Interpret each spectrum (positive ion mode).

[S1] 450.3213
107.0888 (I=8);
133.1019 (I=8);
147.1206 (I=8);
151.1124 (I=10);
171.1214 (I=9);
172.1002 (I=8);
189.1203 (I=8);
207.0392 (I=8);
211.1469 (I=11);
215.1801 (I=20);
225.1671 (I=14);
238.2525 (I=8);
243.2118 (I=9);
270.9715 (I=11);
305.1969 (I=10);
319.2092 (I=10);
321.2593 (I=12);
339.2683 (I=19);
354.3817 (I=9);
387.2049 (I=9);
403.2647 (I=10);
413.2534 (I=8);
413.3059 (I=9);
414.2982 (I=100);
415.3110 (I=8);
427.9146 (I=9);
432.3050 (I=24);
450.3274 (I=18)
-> Fragment formulas: 339.2683 C24H35O+, 321.2593 C24H33+, 243.2118 C18H27+, 215.1801 C16H23+, 151.1124 C10H15O+, 133.1019 C10H13+. Composition C26H44NO5+; not identified further. RT = 362 s

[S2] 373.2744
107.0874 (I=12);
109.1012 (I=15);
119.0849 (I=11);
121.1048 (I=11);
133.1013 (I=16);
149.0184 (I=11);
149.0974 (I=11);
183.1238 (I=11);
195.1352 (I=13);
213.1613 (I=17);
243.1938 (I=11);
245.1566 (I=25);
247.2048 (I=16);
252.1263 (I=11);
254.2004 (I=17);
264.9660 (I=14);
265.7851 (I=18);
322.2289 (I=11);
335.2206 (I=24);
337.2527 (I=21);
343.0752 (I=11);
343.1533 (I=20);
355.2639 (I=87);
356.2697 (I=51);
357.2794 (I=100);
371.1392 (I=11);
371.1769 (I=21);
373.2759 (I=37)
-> Precursor loses H2O to 355.2639. Composition C24H37O3+; not identified further. RT = 364 s

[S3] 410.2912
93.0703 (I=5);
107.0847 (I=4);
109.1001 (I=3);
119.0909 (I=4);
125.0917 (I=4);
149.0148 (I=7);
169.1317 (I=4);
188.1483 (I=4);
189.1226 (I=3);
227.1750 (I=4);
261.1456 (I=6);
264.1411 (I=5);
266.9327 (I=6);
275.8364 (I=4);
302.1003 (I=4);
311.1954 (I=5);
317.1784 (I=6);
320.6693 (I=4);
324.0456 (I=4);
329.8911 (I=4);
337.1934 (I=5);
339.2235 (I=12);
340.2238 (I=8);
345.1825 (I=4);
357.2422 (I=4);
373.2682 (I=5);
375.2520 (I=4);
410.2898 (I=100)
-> Tentative composition C23H40NO5+. A better scan would help confirm this. RT = 367 s

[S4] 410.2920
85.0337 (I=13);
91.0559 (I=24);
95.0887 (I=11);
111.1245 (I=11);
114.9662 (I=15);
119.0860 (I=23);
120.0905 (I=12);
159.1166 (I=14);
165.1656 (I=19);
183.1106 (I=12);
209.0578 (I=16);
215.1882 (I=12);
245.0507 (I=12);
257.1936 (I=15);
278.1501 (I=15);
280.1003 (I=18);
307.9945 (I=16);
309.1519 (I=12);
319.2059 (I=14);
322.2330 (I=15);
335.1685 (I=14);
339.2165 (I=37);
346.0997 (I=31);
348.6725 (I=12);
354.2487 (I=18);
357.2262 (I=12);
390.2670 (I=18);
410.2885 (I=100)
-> Small ions: 159.1166 C12H15+, 119.0860 C9H11+. RT = 368 s

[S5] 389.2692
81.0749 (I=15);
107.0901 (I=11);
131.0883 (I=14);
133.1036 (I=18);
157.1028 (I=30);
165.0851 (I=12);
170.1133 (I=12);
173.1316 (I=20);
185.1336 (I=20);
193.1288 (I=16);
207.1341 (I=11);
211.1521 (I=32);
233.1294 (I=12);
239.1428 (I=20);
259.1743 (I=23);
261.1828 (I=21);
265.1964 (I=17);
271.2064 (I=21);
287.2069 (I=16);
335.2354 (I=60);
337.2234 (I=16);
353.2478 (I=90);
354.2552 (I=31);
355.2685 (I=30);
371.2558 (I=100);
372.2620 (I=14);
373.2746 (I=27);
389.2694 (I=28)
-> Precursor loses 2 H2O to 353.2478. Peaks explained: 353.2478 C24H33O2+, 271.2064 C19H27O+, 185.1336 C14H17+. Composition C24H37O4+; not identified further. RT = 368 s

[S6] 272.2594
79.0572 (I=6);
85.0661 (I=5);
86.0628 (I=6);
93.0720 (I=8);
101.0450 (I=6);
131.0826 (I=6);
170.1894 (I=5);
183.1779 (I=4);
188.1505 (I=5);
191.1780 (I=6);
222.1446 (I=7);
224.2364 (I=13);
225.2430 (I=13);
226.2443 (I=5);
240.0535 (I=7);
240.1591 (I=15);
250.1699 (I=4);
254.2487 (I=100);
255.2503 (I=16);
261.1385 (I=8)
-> Precursor loses H2O to 254.2487. Tentative composition C16H34NO2+. (p = 0.62). RT = 371 s.
Ranked candidates for C16H33NO2 [M+H]+: 0.13 3-dehydrohexadecasphinganine, CCCCCCCCCCCCCC(=O)C(N)CO; 0.04 15-hydroxy-N-methylpentadecanamide, CNC(=O)CCCCCCCCCCCCCCO; 0.83 other

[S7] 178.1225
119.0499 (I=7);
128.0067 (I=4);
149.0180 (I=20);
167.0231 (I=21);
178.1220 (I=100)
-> Precursor loses C3H9N to 119.0499. Composition C11H16NO+; not identified further. A better scan would help confirm this. RT = 374 s

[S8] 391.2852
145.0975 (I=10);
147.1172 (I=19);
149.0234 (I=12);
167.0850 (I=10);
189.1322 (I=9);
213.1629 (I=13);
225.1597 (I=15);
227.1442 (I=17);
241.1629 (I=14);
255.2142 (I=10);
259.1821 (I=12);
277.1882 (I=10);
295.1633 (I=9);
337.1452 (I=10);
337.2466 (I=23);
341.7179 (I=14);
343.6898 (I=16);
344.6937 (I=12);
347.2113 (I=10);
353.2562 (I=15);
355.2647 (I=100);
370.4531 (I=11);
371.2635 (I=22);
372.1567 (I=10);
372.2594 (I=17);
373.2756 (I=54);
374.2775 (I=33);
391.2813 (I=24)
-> Precursor loses H2O to 373.2756, 2 H2O to 355.2647. Fragment formulas: 373.2756 C24H37O3+, 355.2647 C24H35O2+. Composition C24H39O4+; not identified further. Some main peaks are unassigned, so the spectrum may be mixed. RT = 377 s

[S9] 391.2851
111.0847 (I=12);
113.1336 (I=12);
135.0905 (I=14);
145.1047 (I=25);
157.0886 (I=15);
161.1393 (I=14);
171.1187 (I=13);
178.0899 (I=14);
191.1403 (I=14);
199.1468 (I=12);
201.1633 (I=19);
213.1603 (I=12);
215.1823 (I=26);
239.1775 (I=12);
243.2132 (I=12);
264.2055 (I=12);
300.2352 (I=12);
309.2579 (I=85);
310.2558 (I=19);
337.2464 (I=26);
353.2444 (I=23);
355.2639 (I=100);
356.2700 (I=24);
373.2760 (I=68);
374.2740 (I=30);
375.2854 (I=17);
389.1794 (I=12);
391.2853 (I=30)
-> Precursor loses H2O to 373.2760, 2 H2O to 355.2639. Fragment formulas: 373.2760 C24H37O3+, 355.2639 C24H35O2+, 309.2579 C23H33+. Composition C24H39O4+; not identified further. RT = 381 s

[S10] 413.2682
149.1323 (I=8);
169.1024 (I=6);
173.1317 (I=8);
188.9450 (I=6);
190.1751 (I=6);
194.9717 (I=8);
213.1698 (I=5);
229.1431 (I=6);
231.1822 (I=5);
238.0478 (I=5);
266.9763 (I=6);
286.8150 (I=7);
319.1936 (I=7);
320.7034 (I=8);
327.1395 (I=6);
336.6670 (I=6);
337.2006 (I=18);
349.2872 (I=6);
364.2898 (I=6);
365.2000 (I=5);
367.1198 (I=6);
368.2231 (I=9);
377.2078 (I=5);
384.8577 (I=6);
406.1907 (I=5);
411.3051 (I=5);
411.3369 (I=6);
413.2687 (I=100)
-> Tentative composition C24H38NaO4+. A better scan would help confirm this. RT = 382 s

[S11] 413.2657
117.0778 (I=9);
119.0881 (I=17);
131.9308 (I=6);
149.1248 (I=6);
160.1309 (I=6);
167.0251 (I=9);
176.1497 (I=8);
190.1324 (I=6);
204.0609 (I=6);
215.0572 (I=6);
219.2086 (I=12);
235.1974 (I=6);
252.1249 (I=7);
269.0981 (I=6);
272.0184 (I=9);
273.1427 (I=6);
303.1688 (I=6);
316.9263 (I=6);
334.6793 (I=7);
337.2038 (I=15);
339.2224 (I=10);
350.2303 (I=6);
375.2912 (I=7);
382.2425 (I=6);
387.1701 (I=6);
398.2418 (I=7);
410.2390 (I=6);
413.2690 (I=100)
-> Tentative composition C24H38NaO4+. A better scan would help confirm this. RT = 383 s

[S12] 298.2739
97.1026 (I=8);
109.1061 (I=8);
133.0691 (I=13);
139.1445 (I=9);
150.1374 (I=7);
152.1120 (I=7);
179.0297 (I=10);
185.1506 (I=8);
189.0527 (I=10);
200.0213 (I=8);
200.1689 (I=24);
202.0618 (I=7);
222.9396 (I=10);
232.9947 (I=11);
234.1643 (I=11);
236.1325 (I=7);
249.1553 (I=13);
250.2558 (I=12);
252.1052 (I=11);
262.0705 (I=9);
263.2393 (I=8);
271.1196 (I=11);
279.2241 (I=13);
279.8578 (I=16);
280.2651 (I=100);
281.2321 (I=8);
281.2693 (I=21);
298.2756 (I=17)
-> Precursor loses H2O to 280.2651. Composition C18H36NO2+; not identified further. RT = 388 s

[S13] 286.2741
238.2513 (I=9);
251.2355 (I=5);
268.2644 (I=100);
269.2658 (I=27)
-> Precursor loses H2O to 268.2644. Likely formula C17H35NO2 ([M+H]+, ion C17H36NO2+). A better scan would help confirm this. (p = 0.87). RT = 396 s

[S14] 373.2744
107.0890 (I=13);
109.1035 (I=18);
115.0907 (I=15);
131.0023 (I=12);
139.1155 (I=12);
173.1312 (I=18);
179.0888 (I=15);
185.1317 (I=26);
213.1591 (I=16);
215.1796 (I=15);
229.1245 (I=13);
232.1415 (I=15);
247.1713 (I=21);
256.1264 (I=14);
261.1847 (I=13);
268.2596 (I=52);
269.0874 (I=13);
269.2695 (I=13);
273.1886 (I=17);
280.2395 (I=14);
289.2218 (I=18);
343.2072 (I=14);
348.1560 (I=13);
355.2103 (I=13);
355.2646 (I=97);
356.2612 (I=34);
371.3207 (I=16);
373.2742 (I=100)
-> Precursor loses H2O to 355.2646. Tentative composition C24H37O3+. Some main peaks are unassigned, so the spectrum may be mixed. RT = 398 s

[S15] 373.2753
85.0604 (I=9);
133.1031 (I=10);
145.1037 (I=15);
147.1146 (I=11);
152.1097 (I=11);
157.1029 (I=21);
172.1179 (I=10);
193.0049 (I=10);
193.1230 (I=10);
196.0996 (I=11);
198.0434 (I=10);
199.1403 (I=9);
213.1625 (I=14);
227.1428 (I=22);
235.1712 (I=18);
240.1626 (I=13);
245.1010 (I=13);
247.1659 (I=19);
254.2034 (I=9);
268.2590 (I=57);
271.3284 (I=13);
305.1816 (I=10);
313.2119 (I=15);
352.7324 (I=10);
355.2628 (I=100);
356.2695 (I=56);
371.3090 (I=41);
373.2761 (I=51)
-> Composition C24H37O3+; not identified further. A better scan would help confirm this. Some main peaks are unassigned, so the spectrum may be mixed. RT = 399 s

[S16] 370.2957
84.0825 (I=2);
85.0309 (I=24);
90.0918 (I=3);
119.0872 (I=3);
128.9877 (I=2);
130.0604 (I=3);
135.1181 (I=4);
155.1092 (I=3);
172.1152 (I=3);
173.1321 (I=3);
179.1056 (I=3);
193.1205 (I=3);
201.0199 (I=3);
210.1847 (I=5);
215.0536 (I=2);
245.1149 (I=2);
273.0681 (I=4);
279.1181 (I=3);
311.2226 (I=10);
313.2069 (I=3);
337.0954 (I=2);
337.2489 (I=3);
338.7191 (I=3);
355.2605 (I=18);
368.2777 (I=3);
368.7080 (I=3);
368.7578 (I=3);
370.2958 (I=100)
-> Precursor loses C3H9N to 311.2226. Fragment formulas: 311.2226 C18H31O4+, 173.1321 C13H17+, 135.1181 C10H15+, 90.0918 C4H12NO+. Tentative composition C21H40NO4+. RT = 401 s

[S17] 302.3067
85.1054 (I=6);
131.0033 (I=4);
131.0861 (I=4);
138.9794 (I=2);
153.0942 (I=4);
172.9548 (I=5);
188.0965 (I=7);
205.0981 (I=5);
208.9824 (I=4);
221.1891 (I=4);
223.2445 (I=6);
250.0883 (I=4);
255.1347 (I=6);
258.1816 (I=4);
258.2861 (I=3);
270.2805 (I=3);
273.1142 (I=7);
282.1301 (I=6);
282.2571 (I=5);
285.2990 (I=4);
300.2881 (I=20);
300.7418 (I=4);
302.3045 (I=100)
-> Precursor loses CH4O to 270.2805. RT = 404 s

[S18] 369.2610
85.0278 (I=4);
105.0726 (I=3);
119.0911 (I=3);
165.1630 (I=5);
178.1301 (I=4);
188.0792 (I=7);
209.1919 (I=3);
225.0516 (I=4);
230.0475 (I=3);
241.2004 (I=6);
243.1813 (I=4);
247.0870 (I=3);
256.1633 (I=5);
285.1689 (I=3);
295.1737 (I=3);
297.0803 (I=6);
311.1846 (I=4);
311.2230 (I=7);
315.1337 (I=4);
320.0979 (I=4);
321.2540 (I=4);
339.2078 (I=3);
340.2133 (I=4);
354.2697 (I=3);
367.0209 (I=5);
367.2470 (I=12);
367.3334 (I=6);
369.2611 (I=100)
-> Tentative composition C19H38NaO5+. Another ion of the same compound would help confirm this. RT = 407 s

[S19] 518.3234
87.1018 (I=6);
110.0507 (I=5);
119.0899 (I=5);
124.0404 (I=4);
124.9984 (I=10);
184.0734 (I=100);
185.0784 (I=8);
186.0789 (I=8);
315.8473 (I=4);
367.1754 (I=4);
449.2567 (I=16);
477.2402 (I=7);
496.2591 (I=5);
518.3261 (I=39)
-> Main product ions: 184.0734 C5H15NO4P+, 124.0404 C6H6NO2+. A weak lead: LPC 18:3, C26H48NO7P, [M+H]+. (p = 0.56). RT = 408 s

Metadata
Species: Mus musculus
Mass spectrometer: maXis
Preparation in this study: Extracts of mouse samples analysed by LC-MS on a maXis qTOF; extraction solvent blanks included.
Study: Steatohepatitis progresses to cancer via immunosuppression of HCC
